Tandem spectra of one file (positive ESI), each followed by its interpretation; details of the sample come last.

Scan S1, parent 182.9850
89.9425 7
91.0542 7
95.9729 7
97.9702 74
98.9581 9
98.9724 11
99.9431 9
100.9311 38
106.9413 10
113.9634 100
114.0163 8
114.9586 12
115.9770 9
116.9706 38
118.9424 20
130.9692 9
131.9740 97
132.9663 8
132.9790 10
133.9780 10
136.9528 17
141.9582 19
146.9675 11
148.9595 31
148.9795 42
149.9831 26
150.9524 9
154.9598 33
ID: Likely inorganic or metal-containing ion. (p = 0.80). Retention time: 12.5 min.

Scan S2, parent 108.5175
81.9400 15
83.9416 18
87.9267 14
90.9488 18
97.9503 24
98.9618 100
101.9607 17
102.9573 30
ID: Likely inorganic or metal-containing ion. (p = 0.80). Retention time: 12.2 min.

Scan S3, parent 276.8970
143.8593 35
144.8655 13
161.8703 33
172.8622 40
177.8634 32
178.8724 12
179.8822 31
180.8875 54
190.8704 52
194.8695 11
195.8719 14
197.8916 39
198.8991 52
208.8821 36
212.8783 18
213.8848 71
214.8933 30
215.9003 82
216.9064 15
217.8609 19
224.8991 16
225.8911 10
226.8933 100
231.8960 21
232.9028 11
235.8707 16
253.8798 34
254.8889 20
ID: Likely inorganic or metal-containing ion. (p = 0.80). Retention time: 12.4 min.

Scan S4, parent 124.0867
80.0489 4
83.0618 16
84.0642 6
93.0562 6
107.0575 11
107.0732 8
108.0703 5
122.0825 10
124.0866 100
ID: Ion formula C6H10N3+; adduct and structure open. A better scan would help confirm this. Retention time: 12.2 min.

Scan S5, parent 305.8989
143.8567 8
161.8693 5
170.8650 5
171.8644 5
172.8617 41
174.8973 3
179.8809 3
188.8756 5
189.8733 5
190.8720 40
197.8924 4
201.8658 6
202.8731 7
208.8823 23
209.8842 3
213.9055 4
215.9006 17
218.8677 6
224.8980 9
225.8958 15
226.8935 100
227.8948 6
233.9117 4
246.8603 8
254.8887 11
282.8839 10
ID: Likely inorganic or metal-containing ion. (p = 0.80). Retention time: 12.3 min.

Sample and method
Source: Homo sapiens
Mass spectrometer: maXis
Extract: methanol-water (4:1)
Clinical group: healthy
Method: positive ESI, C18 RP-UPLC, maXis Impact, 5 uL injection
Material: breast milk
